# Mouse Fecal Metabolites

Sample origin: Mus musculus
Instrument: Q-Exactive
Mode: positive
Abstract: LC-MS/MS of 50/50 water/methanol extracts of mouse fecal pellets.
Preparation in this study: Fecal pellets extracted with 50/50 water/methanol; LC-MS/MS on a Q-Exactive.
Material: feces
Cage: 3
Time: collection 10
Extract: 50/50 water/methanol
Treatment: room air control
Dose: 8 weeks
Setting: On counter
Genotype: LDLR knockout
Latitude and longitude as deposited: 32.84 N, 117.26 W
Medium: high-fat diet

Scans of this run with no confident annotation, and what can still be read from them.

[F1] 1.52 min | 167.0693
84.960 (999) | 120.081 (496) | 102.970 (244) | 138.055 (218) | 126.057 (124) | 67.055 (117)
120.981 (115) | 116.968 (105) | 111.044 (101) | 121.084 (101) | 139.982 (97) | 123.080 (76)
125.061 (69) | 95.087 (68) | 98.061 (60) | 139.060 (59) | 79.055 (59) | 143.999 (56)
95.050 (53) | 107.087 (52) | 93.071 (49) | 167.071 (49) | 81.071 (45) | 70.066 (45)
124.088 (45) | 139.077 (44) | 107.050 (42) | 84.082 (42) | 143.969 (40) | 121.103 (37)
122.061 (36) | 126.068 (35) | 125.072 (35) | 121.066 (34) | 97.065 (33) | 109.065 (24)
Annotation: Low-mass fragments fit 98.061 C5H8NO+, 95.087 C7H11+, 95.050 C6H7O+, 79.055 C6H7+, 67.055 C5H7+. Formula: undetermined. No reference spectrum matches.

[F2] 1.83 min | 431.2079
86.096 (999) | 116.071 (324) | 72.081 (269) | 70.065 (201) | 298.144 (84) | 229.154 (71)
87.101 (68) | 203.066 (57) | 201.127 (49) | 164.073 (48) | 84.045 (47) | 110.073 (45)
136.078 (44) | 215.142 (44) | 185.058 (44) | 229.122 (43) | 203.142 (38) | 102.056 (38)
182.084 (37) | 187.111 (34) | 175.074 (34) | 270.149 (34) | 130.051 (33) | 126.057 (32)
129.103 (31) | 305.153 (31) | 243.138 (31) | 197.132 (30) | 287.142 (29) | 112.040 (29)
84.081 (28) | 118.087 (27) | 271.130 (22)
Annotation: Low-mass fragments fit 116.071 C5H10NO2+, 86.096 C5H12N+, 72.081 C4H10N+, 70.065 C4H8N+. Possible markers: 86.096 (leucine or isoleucine immonium), 70.065 (proline immonium). Formula: undetermined. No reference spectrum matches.

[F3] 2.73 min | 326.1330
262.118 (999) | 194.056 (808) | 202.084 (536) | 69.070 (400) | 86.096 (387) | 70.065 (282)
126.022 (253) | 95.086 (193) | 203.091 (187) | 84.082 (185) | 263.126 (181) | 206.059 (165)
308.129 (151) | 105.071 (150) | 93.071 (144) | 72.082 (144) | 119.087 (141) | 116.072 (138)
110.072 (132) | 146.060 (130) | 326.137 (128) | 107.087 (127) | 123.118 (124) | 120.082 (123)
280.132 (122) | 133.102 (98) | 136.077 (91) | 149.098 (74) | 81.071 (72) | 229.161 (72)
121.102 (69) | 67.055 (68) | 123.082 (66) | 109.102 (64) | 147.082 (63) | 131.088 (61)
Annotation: Mass differences fit CH2O2 + H2O to 262.118. Low-mass fragments fit 105.071 C8H9+, 95.086 C7H11+, 93.071 C7H9+, 86.096 C5H12N+, 84.082 C5H10N+, 72.082 C4H10N+, 70.065 C4H8N+, 69.070 C5H9+. Possible markers: 86.096 (leucine or isoleucine immonium), 84.082 (lysine or pipecolate immonium), 70.065 (proline immonium). Formula: undetermined. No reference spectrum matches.

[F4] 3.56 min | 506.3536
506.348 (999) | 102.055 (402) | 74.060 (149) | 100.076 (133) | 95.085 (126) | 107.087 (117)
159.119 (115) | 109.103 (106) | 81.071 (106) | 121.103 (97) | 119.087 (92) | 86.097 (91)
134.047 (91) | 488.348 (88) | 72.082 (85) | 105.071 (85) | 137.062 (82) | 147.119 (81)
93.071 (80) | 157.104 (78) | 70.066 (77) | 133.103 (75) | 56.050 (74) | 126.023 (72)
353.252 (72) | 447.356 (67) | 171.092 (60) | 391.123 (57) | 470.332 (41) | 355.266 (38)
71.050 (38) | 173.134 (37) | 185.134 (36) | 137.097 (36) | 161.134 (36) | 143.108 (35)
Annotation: Mass differences fit 2 H2O to 470.332. Low-mass fragments fit 105.071 C8H9+, 102.055 C4H8NO2+, 95.085 C7H11+, 93.071 C7H9+, 86.097 C5H12N+, 81.071 C6H9+, 74.060 C3H8NO+, 72.082 C4H10N+. Possible markers: 86.097 (leucine or isoleucine immonium). Formula: undetermined. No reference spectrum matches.
